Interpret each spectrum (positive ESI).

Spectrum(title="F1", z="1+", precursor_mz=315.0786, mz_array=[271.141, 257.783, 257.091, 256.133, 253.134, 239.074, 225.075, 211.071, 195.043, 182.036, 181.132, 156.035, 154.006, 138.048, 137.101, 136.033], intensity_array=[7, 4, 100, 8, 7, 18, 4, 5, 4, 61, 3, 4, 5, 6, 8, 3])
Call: Tentative composition C10H16N2NaO8+. A better scan would help confirm this. Much of the strong signal is not assigned to this ion. RT = 207 s

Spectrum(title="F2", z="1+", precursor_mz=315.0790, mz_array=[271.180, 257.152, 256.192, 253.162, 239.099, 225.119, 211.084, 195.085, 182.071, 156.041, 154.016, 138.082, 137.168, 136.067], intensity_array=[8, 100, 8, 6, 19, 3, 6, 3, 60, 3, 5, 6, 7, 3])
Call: Tentative composition C10H16N2NaO8+. A better scan would help confirm this. Much of the strong signal is not assigned to this ion. RT = 219 s

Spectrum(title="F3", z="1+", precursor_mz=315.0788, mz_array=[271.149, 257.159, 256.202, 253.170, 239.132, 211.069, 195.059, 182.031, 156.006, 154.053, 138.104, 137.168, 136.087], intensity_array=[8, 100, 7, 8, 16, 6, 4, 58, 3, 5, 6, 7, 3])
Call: Tentative composition C10H16N2NaO8+. A better scan would help confirm this. Much of the strong signal is not assigned to this ion. RT = 213 s

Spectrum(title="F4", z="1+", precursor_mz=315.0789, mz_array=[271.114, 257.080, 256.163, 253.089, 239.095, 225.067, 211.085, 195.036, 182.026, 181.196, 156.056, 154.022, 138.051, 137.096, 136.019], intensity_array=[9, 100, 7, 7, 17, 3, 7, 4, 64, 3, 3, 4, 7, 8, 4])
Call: Tentative composition C10H16N2NaO8+. Much of the strong signal is not assigned to this ion. RT = 220 s

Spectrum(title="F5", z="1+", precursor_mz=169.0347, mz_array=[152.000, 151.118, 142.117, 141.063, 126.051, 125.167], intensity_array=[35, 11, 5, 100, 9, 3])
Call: Tentative composition C5H5N4O3+. A better scan would help confirm this. Much of the strong signal is not assigned to this ion. RT = 216 s

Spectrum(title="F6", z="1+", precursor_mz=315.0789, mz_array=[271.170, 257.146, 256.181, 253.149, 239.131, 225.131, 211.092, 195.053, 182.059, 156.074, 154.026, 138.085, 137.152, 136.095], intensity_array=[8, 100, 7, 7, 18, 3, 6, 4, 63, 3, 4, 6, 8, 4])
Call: Tentative composition C10H16N2NaO8+. A better scan would help confirm this. Much of the strong signal is not assigned to this ion. RT = 216 s

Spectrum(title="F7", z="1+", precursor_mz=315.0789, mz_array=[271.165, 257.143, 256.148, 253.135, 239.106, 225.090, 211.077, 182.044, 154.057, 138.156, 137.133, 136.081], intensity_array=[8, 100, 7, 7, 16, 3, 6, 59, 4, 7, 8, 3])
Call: Tentative composition C10H16N2NaO8+. A better scan would help confirm this. Much of the strong signal is not assigned to this ion. RT = 217 s

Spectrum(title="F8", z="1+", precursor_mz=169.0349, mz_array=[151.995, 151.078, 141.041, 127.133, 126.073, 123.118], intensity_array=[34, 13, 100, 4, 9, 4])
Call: Likely Uric acid, O=c1[nH]c(=O)c2[nH]c(O)nc2[nH]1 (C5H4N4O3, [M+H]+). A better scan would help confirm this. RT = 218 s.
Ranked candidates for C5H4N4O3 [M+H]+: Uric acid, O=c1[nH]c(=O)c2[nH]c(O)nc2[nH]1 (74%) | not listed (26%)
Annotated peaks: 141.041 C4H5N4O2+ (loss of CO)

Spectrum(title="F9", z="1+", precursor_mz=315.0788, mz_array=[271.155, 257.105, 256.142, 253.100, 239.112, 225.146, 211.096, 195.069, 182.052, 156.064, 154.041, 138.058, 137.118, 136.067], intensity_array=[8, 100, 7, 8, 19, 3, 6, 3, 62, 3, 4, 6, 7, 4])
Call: Tentative composition C10H16N2NaO8+. A better scan would help confirm this. Much of the strong signal is not assigned to this ion. RT = 206 s

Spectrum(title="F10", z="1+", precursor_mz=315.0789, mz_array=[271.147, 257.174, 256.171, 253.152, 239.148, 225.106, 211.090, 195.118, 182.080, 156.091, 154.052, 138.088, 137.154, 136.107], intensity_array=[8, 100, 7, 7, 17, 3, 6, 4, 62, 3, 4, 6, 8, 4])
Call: The ion is C10H16N2NaO8+. A better scan would help confirm this. Much of the strong signal is not assigned to this ion. RT = 218 s

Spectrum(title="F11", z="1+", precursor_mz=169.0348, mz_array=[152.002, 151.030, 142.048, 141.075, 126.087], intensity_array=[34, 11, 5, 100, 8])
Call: Tentative composition C5H5N4O3+. A better scan would help confirm this. Much of the strong signal is not assigned to this ion. RT = 211 s

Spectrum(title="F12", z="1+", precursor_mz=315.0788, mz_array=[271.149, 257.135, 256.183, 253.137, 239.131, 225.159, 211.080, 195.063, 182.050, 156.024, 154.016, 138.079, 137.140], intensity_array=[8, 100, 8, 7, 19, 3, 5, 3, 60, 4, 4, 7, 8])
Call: The ion is C10H16N2NaO8+. A better scan would help confirm this. Much of the strong signal is not assigned to this ion. RT = 214 s

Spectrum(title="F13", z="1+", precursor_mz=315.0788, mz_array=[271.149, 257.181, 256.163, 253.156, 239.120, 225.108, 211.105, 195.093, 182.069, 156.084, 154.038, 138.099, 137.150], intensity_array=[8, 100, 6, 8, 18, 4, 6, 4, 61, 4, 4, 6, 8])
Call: Tentative composition C10H16N2NaO8+. A better scan would help confirm this. Much of the strong signal is not assigned to this ion. RT = 212 s

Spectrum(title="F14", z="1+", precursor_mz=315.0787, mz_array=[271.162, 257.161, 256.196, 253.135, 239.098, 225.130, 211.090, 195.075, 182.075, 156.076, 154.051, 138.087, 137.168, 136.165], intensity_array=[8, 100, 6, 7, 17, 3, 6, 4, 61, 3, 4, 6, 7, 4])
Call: Tentative composition C10H16N2NaO8+. A better scan would help confirm this. Much of the strong signal is not assigned to this ion. RT = 211 s

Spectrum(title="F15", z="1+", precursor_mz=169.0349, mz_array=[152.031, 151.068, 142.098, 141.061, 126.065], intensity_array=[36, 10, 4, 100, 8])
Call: Tentative composition C5H5N4O3+. A better scan would help confirm this. Much of the strong signal is not assigned to this ion. RT = 218 s

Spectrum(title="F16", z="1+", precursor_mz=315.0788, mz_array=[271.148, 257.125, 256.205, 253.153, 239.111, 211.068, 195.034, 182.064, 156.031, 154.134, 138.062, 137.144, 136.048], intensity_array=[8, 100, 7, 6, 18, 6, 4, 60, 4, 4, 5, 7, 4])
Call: Tentative composition C10H16N2NaO8+. A better scan would help confirm this. Much of the strong signal is not assigned to this ion. RT = 210 s

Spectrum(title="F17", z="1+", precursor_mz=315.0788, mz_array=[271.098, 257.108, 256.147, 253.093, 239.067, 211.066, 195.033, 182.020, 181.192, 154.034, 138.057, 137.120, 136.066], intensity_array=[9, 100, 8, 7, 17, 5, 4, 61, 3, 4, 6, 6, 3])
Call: Tentative composition C10H16N2NaO8+. A better scan would help confirm this. Much of the strong signal is not assigned to this ion. RT = 214 s

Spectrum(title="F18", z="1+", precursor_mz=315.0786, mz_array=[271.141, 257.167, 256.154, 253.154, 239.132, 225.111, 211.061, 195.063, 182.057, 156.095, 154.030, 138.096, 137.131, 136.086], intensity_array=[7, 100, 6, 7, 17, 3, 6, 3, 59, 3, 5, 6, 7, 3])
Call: Tentative composition C10H16N2NaO8+. A better scan would help confirm this. Much of the strong signal is not assigned to this ion. RT = 208 s

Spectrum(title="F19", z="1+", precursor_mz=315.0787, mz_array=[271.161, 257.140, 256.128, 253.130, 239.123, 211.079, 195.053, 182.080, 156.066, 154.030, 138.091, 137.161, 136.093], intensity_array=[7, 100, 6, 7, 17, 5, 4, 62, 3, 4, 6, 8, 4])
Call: The ion is C10H16N2NaO8+. A better scan would help confirm this. Much of the strong signal is not assigned to this ion. RT = 209 s

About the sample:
Source: Homo sapiens
Acquired on: LTQ Orbitrap Velos (Thermo Scientific)
Sample metadata: material: maternal plasma
Dataset: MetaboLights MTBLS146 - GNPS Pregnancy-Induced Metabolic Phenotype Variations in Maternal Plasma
Keywords: Homo sapiens
Accession: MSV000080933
